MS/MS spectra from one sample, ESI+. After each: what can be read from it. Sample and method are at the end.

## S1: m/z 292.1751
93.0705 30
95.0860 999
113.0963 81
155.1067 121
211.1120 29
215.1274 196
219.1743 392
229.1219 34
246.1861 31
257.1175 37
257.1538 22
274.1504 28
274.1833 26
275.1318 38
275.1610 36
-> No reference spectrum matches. No confident formula. By mass alone: 155.1067 C9H15O2+, 113.0963 C7H13O+, 95.0860 C7H11+. Eluted at 8.0 min.

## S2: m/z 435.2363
85.0653 163 C5H9O+
93.0704 161 C7H9+
95.0497 173 C6H7O+
95.0860 196 C7H11+
107.0860 185 C8H11+
109.0652 155 C7H9O+
109.1015 207 C8H13+
119.0858 173 C9H11+
121.1017 185 C9H13+
123.0807 180 C8H11O+
133.1014 196 C10H13+
135.0806 144 C9H11O+
145.1014 175
157.1014 162 C12H13+
159.0806 149 C11H11O+
159.1171 208 C12H15+
161.0963 149 C11H13O+
171.1172 184 C13H15+
187.1114 153 C13H15O+
379.1732 280
417.2264 205
435.2382 999 precursor
-> Best ion formula, uncertain: C24H35O7+. This ion alone may not settle the call. Eluted at 9.4 min.

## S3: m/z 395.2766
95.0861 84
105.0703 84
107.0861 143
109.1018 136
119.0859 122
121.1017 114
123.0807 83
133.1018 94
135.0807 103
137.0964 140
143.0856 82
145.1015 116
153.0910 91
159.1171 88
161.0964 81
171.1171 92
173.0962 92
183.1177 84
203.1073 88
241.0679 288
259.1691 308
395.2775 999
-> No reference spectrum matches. No confident formula. By mass alone: 171.1171 C13H15+, 159.1171 C12H15+, 143.0856 C11H11+, 137.0964 C9H13O+, 135.0807 C9H11O+, 133.1018 C10H13+, 123.0807 C8H11O+, 121.1017 C9H13+, 119.0859 C9H11+, 109.1018 C8H13+, 107.0861 C8H11+, 105.0703 C8H9+, 95.0861 C7H11+. Eluted at 10.1 min.

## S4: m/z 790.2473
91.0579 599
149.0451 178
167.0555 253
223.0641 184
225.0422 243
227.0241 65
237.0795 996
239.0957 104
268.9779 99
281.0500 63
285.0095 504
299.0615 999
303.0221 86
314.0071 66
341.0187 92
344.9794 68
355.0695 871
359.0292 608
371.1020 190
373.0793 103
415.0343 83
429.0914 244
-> Reads as siloxane background ion. Eluted at 12.4 min.

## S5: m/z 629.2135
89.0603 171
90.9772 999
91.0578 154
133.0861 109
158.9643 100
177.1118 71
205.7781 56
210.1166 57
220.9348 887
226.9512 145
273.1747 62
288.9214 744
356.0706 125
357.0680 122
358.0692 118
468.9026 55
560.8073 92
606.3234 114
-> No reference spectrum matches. No confident formula. By mass alone: 133.0861 C6H13O3+, 89.0603 C4H9O2+. Possible markers: 89.0603 (polyethylene glycol unit). Eluted at 13.0 min.

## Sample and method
Source given for the study: environmental samples
Mass spectrometer: Q Exactive
Study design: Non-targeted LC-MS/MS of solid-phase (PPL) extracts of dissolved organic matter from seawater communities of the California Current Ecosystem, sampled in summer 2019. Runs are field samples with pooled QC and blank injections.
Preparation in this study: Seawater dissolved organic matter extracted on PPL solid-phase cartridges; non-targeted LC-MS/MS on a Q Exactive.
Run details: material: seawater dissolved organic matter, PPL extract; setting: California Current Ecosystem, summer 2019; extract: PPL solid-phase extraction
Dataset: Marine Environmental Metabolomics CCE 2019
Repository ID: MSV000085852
